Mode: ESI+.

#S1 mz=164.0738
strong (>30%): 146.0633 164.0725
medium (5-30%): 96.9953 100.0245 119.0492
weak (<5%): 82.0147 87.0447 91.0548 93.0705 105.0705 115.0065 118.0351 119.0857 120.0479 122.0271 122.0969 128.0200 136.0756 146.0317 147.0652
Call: Best ion formula, uncertain: C6H14NO2S+. Another ion of the same compound would help confirm this. RT 33 s.
Annotated peaks: 146.0633: C6H12NOS+ (H2O lost); 164.0725: C6H14NO2S+ (precursor)

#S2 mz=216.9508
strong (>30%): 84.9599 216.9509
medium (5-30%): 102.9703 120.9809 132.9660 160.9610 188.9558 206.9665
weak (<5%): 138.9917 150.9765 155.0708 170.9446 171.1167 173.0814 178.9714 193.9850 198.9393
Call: Reads as inorganic or metal-containing ion. RT 33 s.

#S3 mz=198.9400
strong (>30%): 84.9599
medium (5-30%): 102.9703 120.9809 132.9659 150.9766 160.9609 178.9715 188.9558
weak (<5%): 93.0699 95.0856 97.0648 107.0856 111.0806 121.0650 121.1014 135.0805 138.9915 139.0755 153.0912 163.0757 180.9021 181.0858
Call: Probably not a sample metabolite as such: calcium adduct ion, CaCH3O9+. RT 34 s.

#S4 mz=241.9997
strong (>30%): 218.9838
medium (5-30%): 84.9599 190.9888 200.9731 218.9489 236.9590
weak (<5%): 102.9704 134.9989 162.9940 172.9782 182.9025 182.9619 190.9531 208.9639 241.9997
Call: Reads as inorganic or metal-containing ion. RT 34 s.

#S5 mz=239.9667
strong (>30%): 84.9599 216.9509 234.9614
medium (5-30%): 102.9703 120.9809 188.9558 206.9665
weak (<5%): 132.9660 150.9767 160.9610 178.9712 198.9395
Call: Reads as inorganic or metal-containing ion. RT 34 s.

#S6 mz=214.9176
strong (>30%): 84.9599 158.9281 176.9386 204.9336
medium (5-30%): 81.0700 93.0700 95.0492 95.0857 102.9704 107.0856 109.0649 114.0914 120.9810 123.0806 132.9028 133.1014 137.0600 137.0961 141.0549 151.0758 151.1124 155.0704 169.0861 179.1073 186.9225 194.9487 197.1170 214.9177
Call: Neutral losses: CO to 186.9225. RT 35 s.

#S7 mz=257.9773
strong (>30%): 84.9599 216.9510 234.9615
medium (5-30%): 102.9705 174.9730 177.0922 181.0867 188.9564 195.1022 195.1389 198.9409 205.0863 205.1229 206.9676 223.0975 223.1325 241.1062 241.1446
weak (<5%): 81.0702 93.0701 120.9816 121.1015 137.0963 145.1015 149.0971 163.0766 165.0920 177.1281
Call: Reads as inorganic or metal-containing ion. RT 35 s.

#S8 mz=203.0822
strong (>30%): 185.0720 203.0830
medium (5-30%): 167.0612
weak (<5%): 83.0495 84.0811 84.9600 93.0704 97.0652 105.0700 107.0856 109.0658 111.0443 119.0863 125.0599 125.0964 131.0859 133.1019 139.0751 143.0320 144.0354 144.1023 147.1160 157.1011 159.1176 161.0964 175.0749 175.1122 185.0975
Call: Likely formula C6H16N2O2S ([M+Na]+, ion C6H16N2NaO2S+). Another ion of the same compound would help confirm this. RT 36 s.
Annotated peaks: 84.0811: C5H10N+ (CH6NNaO2S lost); 97.0652: C6H9O+ (H7N2NaOS lost); 185.0720: C6H14N2NaOS+ (H2O lost); 203.0830: C6H16N2NaO2S+ (precursor)

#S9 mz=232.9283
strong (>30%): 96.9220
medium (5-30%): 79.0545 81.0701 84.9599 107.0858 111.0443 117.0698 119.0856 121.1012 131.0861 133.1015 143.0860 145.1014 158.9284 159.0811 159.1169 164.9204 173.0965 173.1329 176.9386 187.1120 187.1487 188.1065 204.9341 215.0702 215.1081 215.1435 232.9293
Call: Reads as inorganic or metal-containing ion. A better scan would help confirm this. RT 36 s.

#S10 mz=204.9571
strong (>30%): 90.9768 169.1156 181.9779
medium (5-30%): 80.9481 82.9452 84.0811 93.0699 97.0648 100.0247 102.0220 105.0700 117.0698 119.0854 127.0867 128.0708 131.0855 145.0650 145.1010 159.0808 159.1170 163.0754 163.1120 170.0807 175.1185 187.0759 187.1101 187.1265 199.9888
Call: Reads as inorganic or metal-containing ion. A better scan would help confirm this. RT 37 s.

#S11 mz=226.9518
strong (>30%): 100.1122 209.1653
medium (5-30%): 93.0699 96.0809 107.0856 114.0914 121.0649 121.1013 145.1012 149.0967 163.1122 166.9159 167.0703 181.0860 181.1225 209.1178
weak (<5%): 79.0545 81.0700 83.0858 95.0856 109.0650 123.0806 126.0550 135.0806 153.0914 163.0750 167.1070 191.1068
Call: Probably not a sample metabolite as such: salt cluster ion, C3H3O6Na4+. A better scan would help confirm this. RT 37 s.

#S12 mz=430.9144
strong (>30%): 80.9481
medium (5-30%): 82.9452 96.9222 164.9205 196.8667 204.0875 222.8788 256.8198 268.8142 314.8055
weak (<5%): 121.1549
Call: Reads as inorganic or metal-containing ion. RT 38 s.

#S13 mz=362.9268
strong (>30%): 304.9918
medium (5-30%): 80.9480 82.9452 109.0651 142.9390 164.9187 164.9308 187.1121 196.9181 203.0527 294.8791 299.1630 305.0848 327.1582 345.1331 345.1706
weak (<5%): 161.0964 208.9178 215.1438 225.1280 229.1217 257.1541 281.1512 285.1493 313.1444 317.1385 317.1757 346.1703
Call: Reads as inorganic or metal-containing ion. RT 38 s.

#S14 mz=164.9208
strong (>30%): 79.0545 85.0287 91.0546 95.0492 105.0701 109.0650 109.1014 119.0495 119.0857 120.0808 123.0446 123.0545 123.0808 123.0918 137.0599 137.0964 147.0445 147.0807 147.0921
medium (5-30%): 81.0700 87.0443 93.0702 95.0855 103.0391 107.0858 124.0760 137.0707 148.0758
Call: No confident match or formula. RT 40 s.

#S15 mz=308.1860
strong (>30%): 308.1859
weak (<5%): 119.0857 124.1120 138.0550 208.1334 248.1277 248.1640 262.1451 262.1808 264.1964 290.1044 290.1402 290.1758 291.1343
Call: Best ion formula, uncertain: C17H26NO4+. A better scan would help confirm this. RT 44 s.
Annotated peaks: 119.0857: C9H11+ (C8H15NO4 lost); 124.1120: C8H14N+ (C9H12O4 lost); 138.0550: C7H8NO2+ (C10H18O2 lost); 208.1334: C12H18NO2+ (C5H8O2 lost); 248.1277: C14H18NO3+ (C3H8O lost); 248.1640: C15H22NO2+ (C2H4O2 lost); 262.1451: C15H20NO3+ (C2H6O lost); 262.1808: C16H24NO2+ (CH2O2 lost); 264.1964: C16H26NO2+ (CO2 lost); 290.1758: C17H24NO3+ (H2O lost); 308.1859: C17H26NO4+ (precursor)

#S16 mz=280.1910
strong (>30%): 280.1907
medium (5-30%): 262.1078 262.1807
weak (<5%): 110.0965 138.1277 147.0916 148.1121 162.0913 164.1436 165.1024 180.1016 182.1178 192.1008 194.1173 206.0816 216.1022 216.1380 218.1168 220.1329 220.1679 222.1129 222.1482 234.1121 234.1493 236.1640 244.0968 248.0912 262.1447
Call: Best ion formula, uncertain: C16H26NO3+. A better scan would help confirm this. RT 44 s.
Annotated peaks: 110.0965: C7H12N+ (C9H14O3 lost); 138.1277: C9H16N+ (C7H10O3 lost); 148.1121: C10H14N+ (C6H12O3 lost); 162.0913: C10H12NO+ (C6H14O2 lost); 164.1436: C11H18N+ (C5H8O3 lost); 180.1016: C10H14NO2+ (C6H12O lost); 182.1178: C10H16NO2+ (C6H10O lost); 194.1173: C11H16NO2+ (C5H10O lost); 216.1380: C14H18NO+ (C2H8O2 lost); 218.1168: C13H16NO2+ (C3H10O lost); 220.1329: C13H18NO2+ (C3H8O lost); 222.1129: C12H16NO3+ (C4H10 lost); 222.1482: C13H20NO2+ (C3H6O lost); 234.1493: C14H20NO2+ (C2H6O lost); 236.1640: C14H22NO2+ (C2H4O lost); 262.1807: C16H24NO2+ (H2O lost); 280.1907: C16H26NO3+ (precursor)

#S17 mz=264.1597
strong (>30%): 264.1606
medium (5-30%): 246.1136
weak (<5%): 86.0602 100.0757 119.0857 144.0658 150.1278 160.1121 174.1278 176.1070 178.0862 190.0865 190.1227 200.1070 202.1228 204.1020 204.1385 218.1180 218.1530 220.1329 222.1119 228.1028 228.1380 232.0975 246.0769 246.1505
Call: The ion is C15H22NO3+. RT 46 s.

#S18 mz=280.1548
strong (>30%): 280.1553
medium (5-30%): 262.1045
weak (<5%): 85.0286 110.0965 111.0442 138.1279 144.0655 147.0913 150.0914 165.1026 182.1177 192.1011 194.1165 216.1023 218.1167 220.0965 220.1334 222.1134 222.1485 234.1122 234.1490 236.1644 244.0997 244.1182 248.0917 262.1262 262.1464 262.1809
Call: The ion is C15H22NO4+. A better scan would help confirm this. RT 47 s.
Annotated peaks: 85.0286: C4H5O2+ (C11H17NO2 lost); 110.0965: C7H12N+ (C8H10O4 lost); 111.0442: C6H7O2+ (C9H15NO2 lost); 138.1279: C9H16N+ (C6H6O4 lost); 144.0655: C6H10NO3+ (C9H12O lost); 150.0914: C9H12NO+ (C6H10O3 lost); 182.1177: C10H16NO2+ (C5H6O2 lost); 192.1011: C11H14NO2+ (C4H8O2 lost); 216.1023: C13H14NO2+ (C2H8O2 lost); 220.0965: C12H14NO3+ (C3H8O lost); 220.1334: C13H18NO2+ (C2H4O2 lost); 222.1134: C12H16NO3+ (C3H6O lost); 222.1485: C13H20NO2+ (C2H2O2 lost); 234.1122: C13H16NO3+ (C2H6O lost); 234.1490: C14H20NO2+ (CH2O2 lost); 236.1644: C14H22NO2+ (CO2 lost); 280.1553: C15H22NO4+ (precursor)

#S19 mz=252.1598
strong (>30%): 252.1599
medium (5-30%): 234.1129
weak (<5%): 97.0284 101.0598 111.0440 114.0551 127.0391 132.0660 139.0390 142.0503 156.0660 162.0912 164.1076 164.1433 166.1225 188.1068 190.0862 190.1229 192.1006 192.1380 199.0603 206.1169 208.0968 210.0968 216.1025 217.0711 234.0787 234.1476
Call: Best ion formula, uncertain: C14H22NO3+. RT 49 s.

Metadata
Source given for the study: environmental samples
Instrument: Q Exactive
Study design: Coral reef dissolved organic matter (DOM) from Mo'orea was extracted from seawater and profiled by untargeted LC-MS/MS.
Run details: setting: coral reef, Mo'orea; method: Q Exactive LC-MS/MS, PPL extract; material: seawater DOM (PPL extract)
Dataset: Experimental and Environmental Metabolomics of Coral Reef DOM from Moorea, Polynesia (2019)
